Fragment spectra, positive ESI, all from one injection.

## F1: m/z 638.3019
363.1646,4 [C16H27O9+] 345.1549,15 [C16H25O8+] 277.1285,6 [C12H21O7+] 259.1179,25 [C12H19O6+] 241.1073,12 [C12H17O5+] 191.0916,7 [C8H15O5+] 173.0810,18 [C8H13O4+] 155.0704,100 [C8H11O3+] 87.0442,29 [C4H7O2+]
Which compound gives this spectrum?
[M+NH4]+ of C28H44O15, probably CC(O)CC(=O)OC(C)CC(=O)OC(C)CC(=O)OC(C)CC(=O)OC(C)CC(=O)OC(C)CC(=O)OC(C)CC(=O)O. Class: Carboxylic acids and derivatives. Elutes at 8.9 min.
Chance of each structure for C28H44O15 [M+NH4]+: CC(O)CC(=O)OC(C)CC(=O)OC(C)CC(=O)OC(C)CC(=O)OC(C)CC(=O)OC(C)CC(=O)OC(C)CC(=O)O: 0.75; something else: 0.25

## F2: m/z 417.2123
417.2121,30 [C20H33O9+ (precursor)] 381.2259,6 345.1548,19 [C16H25O8+ loss of C4H8O] 227.1279,8 [C12H19O4+ loss of C8H14O5] 217.1073,53 [C10H17O5+] 183.1018,6 [C10H15O3+] 173.0811,79 [C8H13O4+] 155.0704,100 [C8H11O3+] 147.0654,5 129.0547,20 127.0754,5 [C7H11O2+] 111.0442,43 [C6H7O2+] 101.0598,12 [C5H9O2+] 85.0286,6 [C4H5O2+] 83.0494,13 [C5H7O+]
What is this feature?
Ion C20H33O9+, likely [M+H]+ of C20H32O9; structure open. Elutes at 8.8 min.
Chance of each structure for C20H32O9 [M+H]+: O=C1CCCCC(=O)OCCOCCOC(=O)CCCCC(=O)OCCCCO1 (in silico): 0.12; CC1CCOC(=O)CCCCC(=O)OCCOCCOC(=O)CCCCC(=O)O1 (in silico): 0.03; something else: 0.85

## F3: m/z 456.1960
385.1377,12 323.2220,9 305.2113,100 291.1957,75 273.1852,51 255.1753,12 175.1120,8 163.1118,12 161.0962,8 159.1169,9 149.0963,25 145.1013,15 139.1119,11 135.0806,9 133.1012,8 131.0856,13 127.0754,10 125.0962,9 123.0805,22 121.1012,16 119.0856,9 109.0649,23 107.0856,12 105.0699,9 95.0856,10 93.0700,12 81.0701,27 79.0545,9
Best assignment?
Fragments with one fitting formula: 163.1118 C11H15O+, 159.1169 C12H15+, 149.0963 C10H13O+, 145.1013 C11H13+, 139.1119 C9H15O+, 135.0806 C9H11O+, 133.1012 C10H13+, 131.0856 C10H11+, 127.0754 C7H11O2+, 125.0962 C8H13O+, 123.0805 C8H11O+, 121.1012 C9H13+, 119.0856 C9H11+, 109.0649 C7H9O+, 107.0856 C8H11+, 105.0699 C8H9+, 95.0856 C7H11+, 93.0700 C7H9+, 81.0701 C6H9+, 79.0545 C6H7+. Formula candidates: C24H30N3O4S+ (score 0.20, explains 100%). Elutes at 8.5 min.

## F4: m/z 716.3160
601.3221,8 529.2646,17 [C26H41O11+ loss of C4H13NO5S] 401.2174,29 [C20H33O8+] 329.1598,17 [C16H25O7+] 255.1594,6 [C14H23O4+] 201.1123,100 [C10H17O4+] 183.1017,24 [C10H15O3+] 147.0653,31 129.0547,53 111.0442,45 [C6H7O2+] 101.0598,19 [C5H9O2+] 83.0493,4 [C5H7O+]
Identity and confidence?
Ion C30H54NO16S+, likely [M+NH4]+ of C30H50O16S; structure open. Elutes at 9.0 min.
Chance of each structure for C30H50O16S [M+NH4]+: O=C(O)CCCCC(=O)OCCCCOC(=O)CCCCC(=O)OCCCCOC(=O)CCCCC(=O)OCCCCOS(=O)(=O)O (in silico): 0.11; something else: 0.89

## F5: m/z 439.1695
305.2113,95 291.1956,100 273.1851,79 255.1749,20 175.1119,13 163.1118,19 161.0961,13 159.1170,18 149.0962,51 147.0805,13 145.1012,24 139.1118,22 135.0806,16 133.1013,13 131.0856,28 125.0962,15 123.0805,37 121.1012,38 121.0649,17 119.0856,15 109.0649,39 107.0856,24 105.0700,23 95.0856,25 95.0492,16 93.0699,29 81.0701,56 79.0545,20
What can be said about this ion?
Fragments with one fitting formula: 163.1118 C11H15O+, 159.1170 C12H15+, 149.0962 C10H13O+, 145.1012 C11H13+, 139.1118 C9H15O+, 135.0806 C9H11O+, 133.1013 C10H13+, 131.0856 C10H11+, 125.0962 C8H13O+, 123.0805 C8H11O+, 121.1012 C9H13+, 121.0649 C8H9O+, 119.0856 C9H11+, 109.0649 C7H9O+, 107.0856 C8H11+, 105.0700 C8H9+, 95.0856 C7H11+, 95.0492 C6H7O+, 93.0699 C7H9+, 81.0701 C6H9+, 79.0545 C6H7+. Elutes at 8.5 min.

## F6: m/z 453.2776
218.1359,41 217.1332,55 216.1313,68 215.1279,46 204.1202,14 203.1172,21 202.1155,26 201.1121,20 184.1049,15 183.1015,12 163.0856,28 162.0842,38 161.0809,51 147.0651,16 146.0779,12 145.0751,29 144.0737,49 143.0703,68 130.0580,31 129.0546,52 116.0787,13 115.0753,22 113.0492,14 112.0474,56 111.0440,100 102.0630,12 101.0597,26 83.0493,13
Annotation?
Fragments with one fitting formula: 161.0809 C7H13O4+, 143.0703 C7H11O3+, 115.0753 C6H11O2+, 111.0440 C6H7O2+, 101.0597 C5H9O2+, 83.0493 C5H7O+. Elutes at 8.8 min.

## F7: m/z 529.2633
255.1591,6 [C14H23O4+] 201.1121,100 [C10H17O4+] 183.1016,33 [C10H15O3+] 147.0652,39 129.0546,79 111.0440,86 [C6H7O2+] 101.0597,41 [C5H9O2+] 83.0493,10 [C5H7O+]
What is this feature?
Ion formula probably C26H41O11+. Another ion of the same compound would help confirm this. Elutes at 8.9 min.

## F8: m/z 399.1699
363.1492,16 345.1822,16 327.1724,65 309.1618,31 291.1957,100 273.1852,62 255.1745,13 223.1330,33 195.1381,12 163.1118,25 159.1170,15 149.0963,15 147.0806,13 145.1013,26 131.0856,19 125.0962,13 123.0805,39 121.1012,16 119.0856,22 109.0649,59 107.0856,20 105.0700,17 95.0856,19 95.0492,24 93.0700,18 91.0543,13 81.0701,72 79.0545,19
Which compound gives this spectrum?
Mass differences fit 2 H2O to 363.1492. Fragments with one fitting formula: 163.1118 C11H15O+, 159.1170 C12H15+, 149.0963 C10H13O+, 145.1013 C11H13+, 131.0856 C10H11+, 125.0962 C8H13O+, 123.0805 C8H11O+, 121.1012 C9H13+, 119.0856 C9H11+, 109.0649 C7H9O+, 107.0856 C8H11+, 105.0700 C8H9+, 95.0856 C7H11+, 95.0492 C6H7O+, 93.0700 C7H9+, 91.0543 C7H7+, 81.0701 C6H9+, 79.0545 C6H7+. Elutes at 8.9 min.

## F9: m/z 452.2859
371.2069,68 [C19H31O7+ loss of C2H11NO2] 299.1493,38 281.1382,10 227.0914,13 [C11H15O5+] 213.1116,5 [C11H17O4+] 209.0810,5 [C11H13O4+] 201.1120,14 [C10H17O4+] 183.1018,21 [C10H15O3+] 171.1017,72 [C9H15O3+] 163.0753,6 [C10H11O2+] 161.0810,4 [C7H13O4+] 147.0653,73 129.0547,100 117.0547,11 [C5H9O3+] 111.0441,61 [C6H7O2+] 101.0598,25 [C5H9O2+] 99.0441,62 [C5H7O2+] 95.0856,5 [C7H11+] 83.0493,6 [C5H7O+]
Annotation?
Ion C21H42NO9+, likely [M+NH4]+ of C21H38O9; structure open. Elutes at 8.6 min.

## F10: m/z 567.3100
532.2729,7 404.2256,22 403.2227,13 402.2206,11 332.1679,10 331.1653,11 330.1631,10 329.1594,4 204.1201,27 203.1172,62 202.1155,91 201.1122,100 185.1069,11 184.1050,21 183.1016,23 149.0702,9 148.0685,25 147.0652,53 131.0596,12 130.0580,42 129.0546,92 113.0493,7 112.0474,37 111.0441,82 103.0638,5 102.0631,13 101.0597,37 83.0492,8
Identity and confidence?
Fragments with one fitting formula: 111.0441 C6H7O2+, 101.0597 C5H9O2+, 83.0492 C5H7O+. Elutes at 8.9 min.

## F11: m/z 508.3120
401.2175,12 329.1598,14 201.1123,100 [C10H17O4+] 183.1017,18 [C10H15O3+] 147.0653,44 129.0547,61 111.0442,50 [C6H7O2+] 101.0598,27 [C5H9O2+] 83.0493,6 [C5H7O+]
Which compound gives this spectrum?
[M+NH4]+ of C24H42O10, probably O=C(CCCCC(=O)OCCCCOC(=O)CCCCC(=O)OCCCCO)OCCCCO. Elutes at 8.6 min.
Chance of each structure for C24H42O10 [M+NH4]+: O=C(CCCCC(=O)OCCCCOC(=O)CCCCC(=O)OCCCCO)OCCCCO: 0.78; something else: 0.22

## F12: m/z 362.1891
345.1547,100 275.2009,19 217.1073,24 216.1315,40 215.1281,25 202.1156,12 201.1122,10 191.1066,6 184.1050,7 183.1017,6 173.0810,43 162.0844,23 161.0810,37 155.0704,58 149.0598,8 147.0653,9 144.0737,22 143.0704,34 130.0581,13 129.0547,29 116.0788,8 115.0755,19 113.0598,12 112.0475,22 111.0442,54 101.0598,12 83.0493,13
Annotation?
Ion C17H29O8+, likely [M+H]+ of C17H28O8; structure open. What was isolated is the M+1 isotope of that ion. Elutes at 8.9 min.

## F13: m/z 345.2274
291.1959,8 [C18H27O3+ loss of 3 H2O] 217.1072,20 [C10H17O5+ loss of C8H16O] 173.0810,42 [C8H13O4+ loss of C10H20O2] 168.1020,5 155.0704,64 [C8H11O3+ loss of C10H22O3] 147.0653,8 129.0546,14 127.1118,46 [C8H15O+] 127.0755,5 [C7H11O2+] 111.0441,24 [C6H7O2+] 109.1013,100 [C8H13+] 101.0598,9 [C5H9O2+] 83.0493,9 [C5H7O+] 81.0701,6 [C6H9+]
Best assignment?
Ion formula probably C18H33O6+. Elutes at 8.5 min.

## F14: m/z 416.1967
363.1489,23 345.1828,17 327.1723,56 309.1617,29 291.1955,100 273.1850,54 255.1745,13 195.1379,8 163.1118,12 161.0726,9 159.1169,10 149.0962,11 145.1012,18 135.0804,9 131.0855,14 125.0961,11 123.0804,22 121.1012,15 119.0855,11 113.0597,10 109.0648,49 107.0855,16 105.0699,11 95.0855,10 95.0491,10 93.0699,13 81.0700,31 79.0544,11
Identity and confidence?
Fragments with one fitting formula: 163.1118 C11H15O+, 159.1169 C12H15+, 149.0962 C10H13O+, 145.1012 C11H13+, 135.0804 C9H11O+, 131.0855 C10H11+, 125.0961 C8H13O+, 123.0804 C8H11O+, 121.1012 C9H13+, 119.0855 C9H11+, 113.0597 C6H9O2+, 109.0648 C7H9O+, 107.0855 C8H11+, 105.0699 C8H9+, 95.0855 C7H11+, 95.0491 C6H7O+, 93.0699 C7H9+, 81.0700 C6H9+, 79.0544 C6H7+. Elutes at 9.0 min.

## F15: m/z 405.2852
387.2744,12 [C21H39O6+ loss of H2O] 369.2639,21 [C21H37O5+ loss of 2 H2O] 351.2535,13 [C21H35O4+ loss of 3 H2O] 295.2271,21 [C18H31O3+ loss of C3H10O4] 277.2165,100 [C18H29O2+ loss of C3H12O5] 259.2058,7 [C18H27O+ loss of C3H14O6] 259.1544,9 [C13H23O5+ loss of C8H18O2] 241.1436,7 185.1172,7 [C10H17O3+] 183.1381,8 [C11H19O2+] 165.1275,25 [C11H17O+] 155.1067,6 [C9H15O2+] 151.1119,9 [C10H15O+] 149.0962,9 [C10H13O+] 147.1169,12 [C11H15+] 139.1118,15 [C9H15O+] 121.1013,20 [C9H13+] 119.0855,6 [C9H11+] 113.0962,16 [C7H13O+] 109.1013,7 [C8H13+] 107.0856,10 [C8H11+] 105.0700,7 [C8H9+] 95.0856,22 [C7H11+] 95.0492,8 [C6H7O+] 93.0700,13 [C7H9+] 85.1013,14 [C6H13+] 81.0701,17 [C6H9+] 79.0545,7 [C6H7+]
Best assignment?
Tentatively the lipid MG 18:1;O3 (C21H40O7, [M+H]+). Elutes at 8.5 min.

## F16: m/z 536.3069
401.2173,13 [C20H33O8+ loss of C5H13NO3] 329.1597,13 [C16H25O7+] 201.1122,100 [C10H17O4+] 183.1017,18 [C10H15O3+] 147.0652,32 129.0547,47 111.0441,39 [C6H7O2+] 101.0598,35 [C5H9O2+] 83.0493,5 [C5H7O+]
Annotation?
Ion C25H46NO11+, likely [M+NH4]+ of C25H42O11; structure open. Elutes at 8.5 min.

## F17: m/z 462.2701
462.2708,70 [C22H40NO9+ (precursor)] 417.2126,82 [C20H33O9+ loss of C2H7N] 345.1544,16 [C16H25O8+ loss of C6H15NO] 227.1276,24 [C12H19O4+] 217.1072,35 [C10H17O5+] 215.1278,10 [C11H19O4+] 201.1119,27 [C10H17O4+] 199.0967,16 [C10H15O4+] 183.1019,9 [C10H15O3+] 173.0813,33 [C8H13O4+] 161.0810,14 [C7H13O4+] 155.0705,39 [C8H11O3+] 149.0965,7 [C10H13O+] 147.0654,19 145.0497,43 [C6H9O4+] 143.0707,10 [C7H11O3+] 133.1011,9 [C10H13+] 129.0547,33 123.0804,7 [C8H11O+] 111.0441,39 [C6H7O2+] 109.0648,7 [C7H9O+] 107.0856,7 [C8H11+] 101.0598,100 [C5H9O2+] 99.0805,36 [C6H11O+] 99.0442,11 [C5H7O2+] 95.0856,7 [C7H11+] 83.0494,8 [C5H7O+] 81.0702,26 [C6H9+]
Identity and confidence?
Ion C22H40NO9+, likely [M+NH4]+ of C22H36O9; structure open. Elutes at 8.7 min.

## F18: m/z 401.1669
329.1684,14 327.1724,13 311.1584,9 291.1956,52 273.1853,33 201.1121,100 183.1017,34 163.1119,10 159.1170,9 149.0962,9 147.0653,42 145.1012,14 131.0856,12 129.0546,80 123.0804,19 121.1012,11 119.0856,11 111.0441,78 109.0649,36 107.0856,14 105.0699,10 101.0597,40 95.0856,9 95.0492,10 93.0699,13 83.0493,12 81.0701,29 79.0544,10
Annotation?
Fragments with one fitting formula: 163.1119 C11H15O+, 159.1170 C12H15+, 149.0962 C10H13O+, 145.1012 C11H13+, 131.0856 C10H11+, 123.0804 C8H11O+, 121.1012 C9H13+, 119.0856 C9H11+, 111.0441 C6H7O2+, 109.0649 C7H9O+, 107.0856 C8H11+, 105.0699 C8H9+, 101.0597 C5H9O2+, 95.0856 C7H11+, 95.0492 C6H7O+, 93.0699 C7H9+, 83.0493 C5H7O+, 81.0701 C6H9+, 79.0544 C6H7+. Formula candidates: C16H25N4O8+ (score 0.13, explains 81%). Elutes at 9.0 min.

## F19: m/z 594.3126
505.3175,13 491.3013,24 491.2267,12 [C26H35O9+ loss of CH13NO4] 359.1732,13 291.1959,74 [C18H27O3+] 273.1859,27 [C18H25O2+] 217.1069,18 [C10H17O5+] 215.1280,66 [C11H19O4+] 201.1122,58 [C10H17O4+] 187.0967,26 [C9H15O4+] 183.1019,26 [C10H15O3+] 181.0861,35 [C10H13O3+] 173.0811,12 [C8H13O4+] 161.0811,48 [C7H13O4+] 155.0704,17 [C8H11O3+] 149.0964,11 [C10H13O+] 147.0653,33 143.0705,53 [C7H11O3+] 129.0548,59 123.0805,22 [C8H11O+] 115.0755,27 [C6H11O2+] 111.0442,100 [C6H7O2+] 109.0649,24 [C7H9O+] 101.0600,19 [C5H9O2+] 97.0649,12 [C6H9O+] 83.0493,18 [C5H7O+] 81.0701,14 [C6H9+] 81.0338,15 [C5H5O+]
Identity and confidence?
Ion C27H48NO13+, likely [M+NH4]+ of C27H44O13; structure open. Elutes at 8.7 min.

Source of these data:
Source given for the study: environmental samples
MS platform: Q Exactive
Study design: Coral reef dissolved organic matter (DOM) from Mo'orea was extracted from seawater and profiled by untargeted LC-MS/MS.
Setting: coral reef, Mo'orea
Material: seawater DOM (PPL extract)
Method: Q Exactive LC-MS/MS, PPL extract
Data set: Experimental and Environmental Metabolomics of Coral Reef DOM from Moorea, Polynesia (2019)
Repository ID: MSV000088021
